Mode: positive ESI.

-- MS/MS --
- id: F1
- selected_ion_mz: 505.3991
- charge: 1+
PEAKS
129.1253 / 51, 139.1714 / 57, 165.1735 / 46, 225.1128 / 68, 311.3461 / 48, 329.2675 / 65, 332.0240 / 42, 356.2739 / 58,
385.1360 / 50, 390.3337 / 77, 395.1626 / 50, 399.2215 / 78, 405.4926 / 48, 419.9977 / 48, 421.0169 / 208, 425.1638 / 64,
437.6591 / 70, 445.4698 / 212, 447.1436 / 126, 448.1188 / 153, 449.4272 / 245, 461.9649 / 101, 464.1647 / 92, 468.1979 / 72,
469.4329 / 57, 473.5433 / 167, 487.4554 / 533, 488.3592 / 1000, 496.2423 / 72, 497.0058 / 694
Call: Ion formula probably C30H53N2O4+. This scan alone may not settle the call. RT 1065 s.

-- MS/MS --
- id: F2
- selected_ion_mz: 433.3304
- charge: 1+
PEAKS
98.9839 / 326, 149.0234 / 1000 "C8H5O3+", 208.9541 / 47, 210.9486 / 72, 323.2278 / 51, 433.3354 / 67 "C27H45O4+ (precursor)"
Call: Ion formula probably C27H45O4+. RT 1070 s.
Chance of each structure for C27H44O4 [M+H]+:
16% 2-O-decyl 1-O-nonyl benzene-1,2-dicarboxylate, CCCCCCCCCCOC(=O)c1ccccc1C(=O)OCCCCCCCCC
84% something else

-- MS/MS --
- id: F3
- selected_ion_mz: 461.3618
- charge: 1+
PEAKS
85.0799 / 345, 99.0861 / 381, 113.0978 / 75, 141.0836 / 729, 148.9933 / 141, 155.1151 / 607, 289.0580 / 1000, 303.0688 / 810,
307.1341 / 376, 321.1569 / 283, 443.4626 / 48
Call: Composition C29H49O4+; not identified further. This scan alone may not settle the call. Much of the strong signal is not assigned to this ion. RT 1077 s.

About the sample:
Species: Homo sapiens
Acquired on: LTQ Velos ETD
Clinical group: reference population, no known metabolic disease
Method: LC-MS/MS lipidomics, positive mode
Material: cerebrospinal fluid
Title: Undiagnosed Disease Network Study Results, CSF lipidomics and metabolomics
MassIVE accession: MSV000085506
